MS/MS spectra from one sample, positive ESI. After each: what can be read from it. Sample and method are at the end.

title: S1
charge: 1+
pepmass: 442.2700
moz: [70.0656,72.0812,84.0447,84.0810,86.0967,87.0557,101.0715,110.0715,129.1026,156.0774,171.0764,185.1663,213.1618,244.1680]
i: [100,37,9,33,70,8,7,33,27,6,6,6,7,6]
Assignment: Low-mass fragments fit 171.0764 C7H11N2O3+, 156.0774 C6H10N3O2+, 110.0715 C5H8N3+, 101.0715 C4H9N2O+, 87.0557 C3H7N2O+, 86.0967 C5H12N+, 84.0810 C5H10N+, 84.0447 C4H6NO+, 72.0812 C4H10N+, 70.0656 C4H8N+. Candidate ion formulas, none certain: C25H36N3O4+ (score 0.27, explains 82%). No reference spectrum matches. It comes off at 101 s.

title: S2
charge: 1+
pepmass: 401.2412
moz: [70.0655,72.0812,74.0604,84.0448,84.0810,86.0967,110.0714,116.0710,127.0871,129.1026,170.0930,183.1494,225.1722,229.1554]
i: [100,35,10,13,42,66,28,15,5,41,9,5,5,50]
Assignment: Likely formula C18H32N4O6 ([M+H]+, ion C18H33N4O6+). Confidence 0.74. It comes off at 102 s.
Assigned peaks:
- 70.0655 = C4H8N+
- 72.0812 = C4H10N+
- 74.0604 = C3H8NO+
- 84.0448 = C4H6NO+
- 84.0810 = C5H10N+
- 86.0967 = C5H12N+
- 110.0714 = C5H8N3+
- 116.0710 = C5H10NO2+
- 127.0871 = C6H11N2O+
- 170.0930 = C7H12N3O2+
- 183.1494 = C10H19N2O+
- 225.1722 = C11H21N4O+
- 229.1554 = C11H21N2O3+

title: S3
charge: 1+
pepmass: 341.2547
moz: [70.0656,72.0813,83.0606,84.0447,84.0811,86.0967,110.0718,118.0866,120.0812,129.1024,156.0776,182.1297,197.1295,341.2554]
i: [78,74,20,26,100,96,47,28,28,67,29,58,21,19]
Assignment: Ion formula probably C17H33N4O3+. Confidence 0.88. It comes off at 99 s.
Assigned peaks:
- 70.0656 = C4H8N+
- 72.0813 = C4H10N+
- 83.0606 = C4H7N2+
- 84.0447 = C4H6NO+
- 84.0811 = C5H10N+
- 86.0967 = C5H12N+
- 110.0718 = C5H8N3+
- 118.0866 = C5H12NO2+
- 120.0812 = C8H10N+
- 156.0776 = C6H10N3O2+
- 182.1297 = C9H16N3O+
- 197.1295 = C10H17N2O2+
- 341.2554 = C17H33N4O3+ precursor

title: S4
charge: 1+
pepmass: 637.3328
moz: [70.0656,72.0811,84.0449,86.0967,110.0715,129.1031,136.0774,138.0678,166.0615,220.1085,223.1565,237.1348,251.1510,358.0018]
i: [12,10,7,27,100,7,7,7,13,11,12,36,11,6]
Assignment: Low-mass fragments fit 110.0715 C5H8N3+, 86.0967 C5H12N+, 84.0449 C4H6NO+, 72.0811 C4H10N+, 70.0656 C4H8N+. No formula scored well. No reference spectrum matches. It comes off at 107 s.

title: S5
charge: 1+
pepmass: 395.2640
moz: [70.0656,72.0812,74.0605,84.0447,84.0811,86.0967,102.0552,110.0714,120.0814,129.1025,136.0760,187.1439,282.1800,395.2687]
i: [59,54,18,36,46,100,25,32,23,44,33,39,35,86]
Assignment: Low-mass fragments fit 136.0760 C8H10NO+, 120.0814 C8H10N+, 110.0714 C5H8N3+, 102.0552 C4H8NO2+, 86.0967 C5H12N+, 84.0811 C5H10N+, 84.0447 C4H6NO+, 74.0605 C3H8NO+, 72.0812 C4H10N+, 70.0656 C4H8N+. No formula scored well. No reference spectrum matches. It comes off at 109 s.

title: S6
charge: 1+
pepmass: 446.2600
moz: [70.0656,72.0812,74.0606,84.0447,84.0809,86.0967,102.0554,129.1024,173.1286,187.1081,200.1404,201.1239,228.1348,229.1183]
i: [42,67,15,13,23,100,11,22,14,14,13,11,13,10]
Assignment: Likely formula C19H35N5O7 ([M+H]+, ion C19H36N5O7+). This scan alone may not settle the call. Confidence 0.83. It comes off at 96 s.
Structure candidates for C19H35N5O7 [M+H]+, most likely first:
- CC(C)CC(NC(=O)C(CO)NC(=O)C(CCC(N)=O)NC(=O)C(N)C(C)C)C(=O)O (in silico) (0.08)
- CCC(C)C(NC(=O)C(CO)NC(=O)C(CCC(N)=O)NC(=O)C(N)C(C)C)C(=O)O (in silico) (0.04)
- not listed (0.88)
Assigned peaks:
- 70.0656 = C4H8N+
- 72.0812 = C4H10N+
- 74.0606 = C3H8NO+
- 84.0447 = C4H6NO+
- 84.0809 = C5H10N+
- 86.0967 = C5H12N+
- 102.0554 = C4H8NO2+
- 173.1286 = C8H17N2O2+
- 187.1081 = C8H15N2O3+
- 200.1404 = C9H18N3O2+
- 201.1239 = C9H17N2O3+
- 228.1348 = C10H18N3O3+
- 229.1183 = C10H17N2O4+

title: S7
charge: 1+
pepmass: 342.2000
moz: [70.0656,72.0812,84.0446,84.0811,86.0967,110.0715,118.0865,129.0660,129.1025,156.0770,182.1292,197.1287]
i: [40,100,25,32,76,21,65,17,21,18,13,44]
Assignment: Ion formula probably C14H29N3NaO5+. This ion alone may not settle the call. Confidence 0.80. It comes off at 101 s.
Assigned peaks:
- 70.0656 = C4H8N+
- 72.0812 = C4H10N+
- 84.0446 = C4H6NO+
- 84.0811 = C5H10N+
- 86.0967 = C5H12N+
- 110.0715 = C5H8N3+
- 118.0865 = C5H12NO2+
- 129.0660 = C5H9N2O2+
- 156.0770 = C6H10N3O2+
- 182.1292 = C9H16N3O+
- 197.1287 = C10H17N2O2+

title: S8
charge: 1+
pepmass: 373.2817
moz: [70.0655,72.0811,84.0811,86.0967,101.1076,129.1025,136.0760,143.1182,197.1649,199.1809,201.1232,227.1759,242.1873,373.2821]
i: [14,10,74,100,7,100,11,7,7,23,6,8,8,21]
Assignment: Likely formula C18H36N4O4 ([M+H]+, ion C18H37N4O4+). Class: Polypeptides. Confidence 0.98. It comes off at 112 s.
Structure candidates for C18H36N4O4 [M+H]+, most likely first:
- Lys-Leu-Leu, CC(C)CC(NC(=O)C(CC(C)C)NC(=O)C(N)CCCCN)C(=O)O (0.08)
- Lys-Leu-Ile, CCC(C)C(NC(=O)C(CC(C)C)NC(=O)C(N)CCCCN)C(=O)O (0.04)
- Lys-Ile-Leu, CCC(C)C(NC(=O)C(N)CCCCN)C(=O)NC(CC(C)C)C(=O)O (0.04)
- Lys-Ile-Ile, CCC(C)C(NC(=O)C(NC(=O)C(N)CCCCN)C(C)CC)C(=O)O (0.04)
- not listed (0.80)
Assigned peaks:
- 70.0655 = C4H8N+
- 72.0811 = C4H10N+
- 84.0811 = C5H10N+
- 86.0967 = C5H12N+
- 101.1076 = C5H13N2+
- 136.0760 = C8H10NO+
- 143.1182 = C7H15N2O+
- 197.1649 = C11H21N2O+
- 199.1809 = C11H23N2O+
- 201.1232 = C9H17N2O3+
- 227.1759 = C12H23N2O2+
- 242.1873 = C12H24N3O2+
- 373.2821 = C18H37N4O4+ precursor

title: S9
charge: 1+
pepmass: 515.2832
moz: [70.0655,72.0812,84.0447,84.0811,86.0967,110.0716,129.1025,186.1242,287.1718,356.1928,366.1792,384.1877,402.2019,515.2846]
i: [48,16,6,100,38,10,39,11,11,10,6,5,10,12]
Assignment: Low-mass fragments fit 110.0716 C5H8N3+, 86.0967 C5H12N+, 84.0811 C5H10N+, 84.0447 C4H6NO+, 72.0812 C4H10N+, 70.0655 C4H8N+. Candidate ion formulas, none certain: C22H39N6O8+ (score 0.15, explains 100%). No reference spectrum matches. It comes off at 110 s.

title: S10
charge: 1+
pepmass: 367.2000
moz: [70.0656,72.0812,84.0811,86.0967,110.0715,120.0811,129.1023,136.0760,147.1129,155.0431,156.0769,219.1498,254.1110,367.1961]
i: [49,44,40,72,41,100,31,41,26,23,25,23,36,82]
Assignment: Low-mass fragments fit 156.0769 C6H10N3O2+, 147.1129 C6H15N2O2+, 136.0760 C8H10NO+, 120.0811 C8H10N+, 110.0715 C5H8N3+, 86.0967 C5H12N+, 84.0811 C5H10N+, 72.0812 C4H10N+, 70.0656 C4H8N+. No formula scored well. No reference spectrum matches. It comes off at 108 s.

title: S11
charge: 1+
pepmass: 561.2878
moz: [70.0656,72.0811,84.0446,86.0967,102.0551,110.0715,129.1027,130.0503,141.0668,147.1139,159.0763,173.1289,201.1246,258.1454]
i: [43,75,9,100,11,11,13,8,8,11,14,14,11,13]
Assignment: Ion formula probably C23H41N6O10+. This ion alone may not settle the call. Confidence 0.60. It comes off at 102 s.
Assigned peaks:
- 70.0656 = C4H8N+
- 72.0811 = C4H10N+
- 84.0446 = C4H6NO+
- 86.0967 = C5H12N+
- 102.0551 = C4H8NO2+
- 110.0715 = C5H8N3+
- 130.0503 = C5H8NO3+
- 141.0668 = C6H9N2O2+
- 147.1139 = C6H15N2O2+
- 159.0763 = C6H11N2O3+
- 173.1289 = C8H17N2O2+
- 201.1246 = C9H17N2O3+
- 258.1454 = C11H20N3O4+

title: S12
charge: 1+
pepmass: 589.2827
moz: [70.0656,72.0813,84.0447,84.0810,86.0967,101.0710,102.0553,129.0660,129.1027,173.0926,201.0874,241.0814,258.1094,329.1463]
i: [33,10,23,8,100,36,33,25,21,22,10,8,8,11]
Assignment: Likely formula C24H40N6O11 ([M+H]+, ion C24H41N6O11+). Confidence 0.85. It comes off at 99 s.
Assigned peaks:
- 70.0656 = C4H8N+
- 72.0813 = C4H10N+
- 84.0447 = C4H6NO+
- 84.0810 = C5H10N+
- 86.0967 = C5H12N+
- 101.0710 = C4H9N2O+
- 102.0553 = C4H8NO2+
- 129.0660 = C5H9N2O2+
- 173.0926 = C7H13N2O3+
- 201.0874 = C8H13N2O4+
- 258.1094 = C10H16N3O5+

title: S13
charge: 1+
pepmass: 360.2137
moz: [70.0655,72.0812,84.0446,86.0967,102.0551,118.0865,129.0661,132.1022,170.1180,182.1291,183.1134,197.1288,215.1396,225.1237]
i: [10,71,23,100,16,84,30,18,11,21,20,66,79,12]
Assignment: [M+H]+ of C16H29N3O6; a weak lead is Glu-Ile-Val, CCC(C)C(NC(=O)C(N)CCC(=O)O)C(=O)NC(C(=O)O)C(C)C or something close to it. Class: Polypeptides. Confidence 0.51. It comes off at 110 s.
Structure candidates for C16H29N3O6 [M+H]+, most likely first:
- Glu-Ile-Val, CCC(C)C(NC(=O)C(N)CCC(=O)O)C(=O)NC(C(=O)O)C(C)C (0.34)
- Glu-Leu-Val, CC(C)CC(NC(=O)C(N)CCC(=O)O)C(=O)NC(C(=O)O)C(C)C (0.09)
- not listed (0.57)
Assigned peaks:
- 70.0655 = C4H8N+
- 72.0812 = C4H10N+
- 84.0446 = C4H6NO+
- 86.0967 = C5H12N+
- 102.0551 = C4H8NO2+
- 118.0865 = C5H12NO2+
- 129.0661 = C5H9N2O2+
- 132.1022 = C6H14NO2+
- 170.1180 = C9H16NO2+
- 182.1291 = C9H16N3O+
- 183.1134 = C9H15N2O2+
- 197.1288 = C10H17N2O2+
- 215.1396 = C10H19N2O3+
- 225.1237 = C11H17N2O3+

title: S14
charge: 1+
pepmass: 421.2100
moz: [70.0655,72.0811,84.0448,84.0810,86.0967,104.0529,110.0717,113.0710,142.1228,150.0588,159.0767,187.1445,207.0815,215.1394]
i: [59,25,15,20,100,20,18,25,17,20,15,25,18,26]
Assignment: Likely formula C17H32N4O6S ([M+H]+, ion C17H33N4O6S+). Confidence 0.71. It comes off at 113 s.
Assigned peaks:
- 70.0655 = C4H8N+
- 72.0811 = C4H10N+
- 84.0448 = C4H6NO+
- 84.0810 = C5H10N+
- 86.0967 = C5H12N+
- 104.0529 = C4H10NS+
- 110.0717 = C5H8N3+
- 113.0710 = C5H9N2O+
- 142.1228 = C8H16NO+
- 150.0588 = C5H12NO2S+
- 159.0767 = C6H11N2O3+
- 187.1445 = C9H19N2O2+
- 207.0815 = C15H11O+
- 215.1394 = C10H19N2O3+

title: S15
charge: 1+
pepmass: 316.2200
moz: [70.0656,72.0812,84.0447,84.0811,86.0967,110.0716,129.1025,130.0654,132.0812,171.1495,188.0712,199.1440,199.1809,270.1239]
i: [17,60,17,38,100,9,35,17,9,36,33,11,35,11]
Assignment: Low-mass fragments fit 110.0716 C5H8N3+, 86.0967 C5H12N+, 84.0811 C5H10N+, 84.0447 C4H6NO+, 72.0812 C4H10N+, 70.0656 C4H8N+. No formula scored well. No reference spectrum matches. It comes off at 103 s.

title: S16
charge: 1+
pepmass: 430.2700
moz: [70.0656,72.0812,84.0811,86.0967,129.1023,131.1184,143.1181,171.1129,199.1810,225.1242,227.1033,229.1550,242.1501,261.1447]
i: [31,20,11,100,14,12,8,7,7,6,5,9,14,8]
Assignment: Candidate ion formulas, none certain: C24H36N3O4+ (score 0.58, explains 93%). Top candidate: [M+H]+ of C24H35N3O4. If C24H36N3O4+: fragments: 242.1501 C11H20N3O3+, 229.1550 C11H21N2O3+, 227.1033 C10H15N2O4+, 225.1242 C11H17N2O3+, 199.1810 C11H23N2O+, 171.1129 C8H15N2O2+, 143.1181 C7H15N2O+, 131.1184 C6H15N2O+, 86.0967 C5H12N+, 84.0811 C5H10N+, 72.0812 C4H10N+, 70.0656 C4H8N+. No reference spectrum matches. It comes off at 96 s.

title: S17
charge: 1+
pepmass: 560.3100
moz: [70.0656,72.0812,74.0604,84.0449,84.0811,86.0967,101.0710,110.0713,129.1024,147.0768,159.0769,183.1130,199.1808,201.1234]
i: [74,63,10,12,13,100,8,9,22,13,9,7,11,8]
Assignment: Low-mass fragments fit 159.0769 C6H11N2O3+, 147.0768 C5H11N2O3+, 110.0713 C5H8N3+, 101.0710 C4H9N2O+, 86.0967 C5H12N+, 84.0811 C5H10N+, 84.0449 C4H6NO+, 74.0604 C3H8NO+, 72.0812 C4H10N+, 70.0656 C4H8N+. No formula scored well. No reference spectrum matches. It comes off at 103 s.

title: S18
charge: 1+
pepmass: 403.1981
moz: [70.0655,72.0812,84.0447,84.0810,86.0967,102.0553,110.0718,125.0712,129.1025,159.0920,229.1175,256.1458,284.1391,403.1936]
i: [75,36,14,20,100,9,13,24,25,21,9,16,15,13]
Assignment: [M+H]+ of C20H26N4O5; probably CC(O)C(NC(=O)C(Cc1c[nH]c2ccccc12)NC(=O)C1CCCN1)C(=O)O or a near isomer. Class: Carboxylic acids and derivatives. Confidence 0.74. It comes off at 110 s.
Structure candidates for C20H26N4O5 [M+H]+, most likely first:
- CC(O)C(NC(=O)C(Cc1c[nH]c2ccccc12)NC(=O)C1CCCN1)C(=O)O (0.74)
- not listed (0.26)
Assigned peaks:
- 70.0655 = C4H8N+
- 72.0812 = C4H10N+
- 84.0447 = C4H6NO+
- 84.0810 = C5H10N+
- 86.0967 = C5H12N+
- 102.0553 = C4H8NO2+
- 110.0718 = C5H8N3+
- 125.0712 = C6H9N2O+
- 159.0920 = C10H11N2+
- 256.1458 = C15H18N3O+
- 284.1391 = C16H18N3O2+

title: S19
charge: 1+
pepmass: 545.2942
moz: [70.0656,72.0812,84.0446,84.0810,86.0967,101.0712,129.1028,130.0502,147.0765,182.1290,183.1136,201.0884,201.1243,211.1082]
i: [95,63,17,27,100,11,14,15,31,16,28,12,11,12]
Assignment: Ion formula probably C23H41N6O9+. Class: Polypeptides. This scan alone may not settle the call. Confidence 0.89. It comes off at 103 s.
Assigned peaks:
- 70.0656 = C4H8N+
- 72.0812 = C4H10N+
- 84.0446 = C4H6NO+
- 84.0810 = C5H10N+
- 86.0967 = C5H12N+
- 101.0712 = C4H9N2O+
- 130.0502 = C5H8NO3+
- 147.0765 = C5H11N2O3+
- 182.1290 = C9H16N3O+
- 183.1136 = C9H15N2O2+
- 201.1243 = C9H17N2O3+
- 211.1082 = C10H15N2O3+

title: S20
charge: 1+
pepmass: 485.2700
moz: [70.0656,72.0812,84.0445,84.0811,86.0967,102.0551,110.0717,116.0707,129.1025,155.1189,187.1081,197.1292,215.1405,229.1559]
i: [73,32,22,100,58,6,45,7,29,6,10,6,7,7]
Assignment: Low-mass fragments fit 155.1189 C8H15N2O+, 116.0707 C5H10NO2+, 110.0717 C5H8N3+, 102.0551 C4H8NO2+, 86.0967 C5H12N+, 84.0811 C5H10N+, 84.0445 C4H6NO+, 72.0812 C4H10N+, 70.0656 C4H8N+. No formula scored well. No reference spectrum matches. It comes off at 109 s.

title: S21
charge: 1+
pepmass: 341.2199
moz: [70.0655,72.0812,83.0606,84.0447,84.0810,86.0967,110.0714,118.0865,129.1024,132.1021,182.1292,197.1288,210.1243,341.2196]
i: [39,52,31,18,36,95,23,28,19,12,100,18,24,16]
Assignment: Ion formula probably C16H29N4O4+. This ion alone may not settle the call. Confidence 0.80. It comes off at 112 s.
Assigned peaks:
- 70.0655 = C4H8N+
- 72.0812 = C4H10N+
- 83.0606 = C4H7N2+
- 84.0447 = C4H6NO+
- 84.0810 = C5H10N+
- 86.0967 = C5H12N+
- 110.0714 = C5H8N3+
- 118.0865 = C5H12NO2+
- 132.1021 = C6H14NO2+
- 182.1292 = C9H16N3O+
- 197.1288 = C10H17N2O2+
- 210.1243 = C10H16N3O2+
- 341.2196 = C16H29N4O4+ precursor

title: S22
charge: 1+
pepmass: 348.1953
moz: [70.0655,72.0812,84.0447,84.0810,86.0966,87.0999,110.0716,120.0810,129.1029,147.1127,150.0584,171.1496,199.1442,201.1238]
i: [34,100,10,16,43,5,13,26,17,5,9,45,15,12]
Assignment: [M+H]+ of C15H29N3O4S; a weak lead is Val-Val-Met, CSCCC(NC(=O)C(NC(=O)C(N)C(C)C)C(C)C)C(=O)O or something close to it. Confidence 0.53. It comes off at 99 s.
Structure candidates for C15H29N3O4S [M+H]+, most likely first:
- Val-Val-Met, CSCCC(NC(=O)C(NC(=O)C(N)C(C)C)C(C)C)C(=O)O (0.53)
- not listed (0.47)
Assigned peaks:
- 70.0655 = C4H8N+
- 72.0812 = C4H10N+
- 84.0447 = C4H6NO+
- 84.0810 = C5H10N+
- 86.0966 = C5H12N+
- 110.0716 = C5H8N3+
- 120.0810 = C8H10N+
- 147.1127 = C6H15N2O2+
- 150.0584 = C5H12NO2S+
- 171.1496 = C9H19N2O+
- 199.1442 = C10H19N2O2+
- 201.1238 = C9H17N2O3+

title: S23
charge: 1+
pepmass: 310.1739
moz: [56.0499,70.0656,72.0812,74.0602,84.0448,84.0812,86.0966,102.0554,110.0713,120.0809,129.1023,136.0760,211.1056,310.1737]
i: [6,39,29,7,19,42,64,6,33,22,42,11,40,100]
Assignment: Ion formula probably C13H25N3NaO4+. Confidence 0.51. It comes off at 99 s.
Assigned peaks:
- 56.0499 = C3H6N+
- 70.0656 = C4H8N+
- 72.0812 = C4H10N+
- 74.0602 = C3H8NO+
- 84.0448 = C4H6NO+
- 84.0812 = C5H10N+
- 86.0966 = C5H12N+
- 102.0554 = C4H8NO2+
- 110.0713 = C5H8N3+
- 120.0809 = C8H10N+
- 136.0760 = C8H10NO+
- 211.1056 = C8H16N2NaO3+ loss of C5H9NO
- 310.1737 = C13H25N3NaO4+ precursor

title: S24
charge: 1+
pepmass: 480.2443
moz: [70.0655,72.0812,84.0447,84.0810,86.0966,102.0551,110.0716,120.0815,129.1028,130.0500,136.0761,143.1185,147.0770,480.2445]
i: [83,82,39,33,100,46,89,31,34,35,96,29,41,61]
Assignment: Low-mass fragments fit 147.0770 C5H11N2O3+, 143.1185 C7H15N2O+, 136.0761 C8H10NO+, 130.0500 C5H8NO3+, 120.0815 C8H10N+, 110.0716 C5H8N3+, 102.0551 C4H8NO2+, 86.0966 C5H12N+, 84.0810 C5H10N+, 84.0447 C4H6NO+, 72.0812 C4H10N+, 70.0655 C4H8N+. No formula scored well. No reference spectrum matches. It comes off at 100 s.

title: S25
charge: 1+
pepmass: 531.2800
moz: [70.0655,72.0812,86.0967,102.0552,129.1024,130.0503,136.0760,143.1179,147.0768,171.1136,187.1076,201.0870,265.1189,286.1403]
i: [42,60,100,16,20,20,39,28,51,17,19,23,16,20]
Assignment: Low-mass fragments fit 171.1136 C8H15N2O2+, 147.0768 C5H11N2O3+, 136.0760 C8H10NO+, 130.0503 C5H8NO3+, 102.0552 C4H8NO2+, 86.0967 C5H12N+, 72.0812 C4H10N+, 70.0655 C4H8N+. No formula scored well. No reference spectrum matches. It comes off at 103 s.

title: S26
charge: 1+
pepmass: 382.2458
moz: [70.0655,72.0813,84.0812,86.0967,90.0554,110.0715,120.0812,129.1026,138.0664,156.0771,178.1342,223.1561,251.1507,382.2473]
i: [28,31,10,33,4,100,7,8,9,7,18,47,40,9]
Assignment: [M+H]+ of C18H31N5O4; a weak lead is CCC(C)C(NC(=O)C(Cc1cnc[nH]1)NC(=O)C(N)CC(C)C)C(=O)O or something close to it. Confidence 0.52. It comes off at 95 s.
Assigned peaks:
- 70.0655 = C4H8N+
- 72.0813 = C4H10N+
- 84.0812 = C5H10N+
- 86.0967 = C5H12N+
- 90.0554 = C3H8NO2+
- 110.0715 = C5H8N3+
- 120.0812 = C8H10N+
- 138.0664 = C6H8N3O+
- 156.0771 = C6H10N3O2+
- 178.1342 = C10H16N3+
- 223.1561 = C11H19N4O+
- 251.1507 = C12H19N4O2+
- 382.2473 = C18H32N5O4+ precursor

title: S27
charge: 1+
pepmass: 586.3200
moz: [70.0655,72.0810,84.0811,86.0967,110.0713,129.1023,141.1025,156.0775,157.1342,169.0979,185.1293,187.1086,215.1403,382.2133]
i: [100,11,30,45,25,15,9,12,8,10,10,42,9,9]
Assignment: Likely formula C25H43N7O9 ([M+H]+, ion C25H44N7O9+). Class: Polypeptides. This scan alone may not settle the call. Confidence 0.90. It comes off at 110 s.
Assigned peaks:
- 70.0655 = C4H8N+
- 72.0810 = C4H10N+
- 84.0811 = C5H10N+
- 86.0967 = C5H12N+
- 110.0713 = C5H8N3+
- 141.1025 = C7H13N2O+
- 156.0775 = C6H10N3O2+
- 157.1342 = C8H17N2O+
- 169.0979 = C8H13N2O2+
- 185.1293 = C9H17N2O2+
- 187.1086 = C8H15N2O3+
- 215.1403 = C10H19N2O3+
- 382.2133 = C22H28N3O3+

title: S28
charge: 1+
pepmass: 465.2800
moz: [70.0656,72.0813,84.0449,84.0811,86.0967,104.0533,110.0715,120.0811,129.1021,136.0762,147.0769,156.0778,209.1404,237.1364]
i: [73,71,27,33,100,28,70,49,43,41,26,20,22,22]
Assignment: Low-mass fragments fit 147.0769 C5H11N2O3+, 136.0762 C8H10NO+, 120.0811 C8H10N+, 110.0715 C5H8N3+, 86.0967 C5H12N+, 84.0811 C5H10N+, 84.0449 C4H6NO+, 72.0813 C4H10N+, 70.0656 C4H8N+. No formula scored well. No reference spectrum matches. It comes off at 113 s.

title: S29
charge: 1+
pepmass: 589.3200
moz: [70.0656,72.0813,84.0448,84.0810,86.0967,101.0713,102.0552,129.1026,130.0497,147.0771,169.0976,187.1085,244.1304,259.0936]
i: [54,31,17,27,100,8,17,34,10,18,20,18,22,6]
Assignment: Ion formula probably C25H45N6O10+. This ion alone may not settle the call. Confidence 0.83. It comes off at 114 s.
Assigned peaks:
- 70.0656 = C4H8N+
- 72.0813 = C4H10N+
- 84.0448 = C4H6NO+
- 84.0810 = C5H10N+
- 86.0967 = C5H12N+
- 101.0713 = C4H9N2O+
- 102.0552 = C4H8NO2+
- 130.0497 = C5H8NO3+
- 147.0771 = C5H11N2O3+
- 169.0976 = C8H13N2O2+
- 187.1085 = C8H15N2O3+
- 244.1304 = C10H18N3O4+

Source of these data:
Sample origin: Mus musculus
MS platform: Q Exactive
Extract: methanol-water (1:1)
Method: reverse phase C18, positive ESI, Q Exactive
Data set: ABX 3D Mouse Plates 1-16
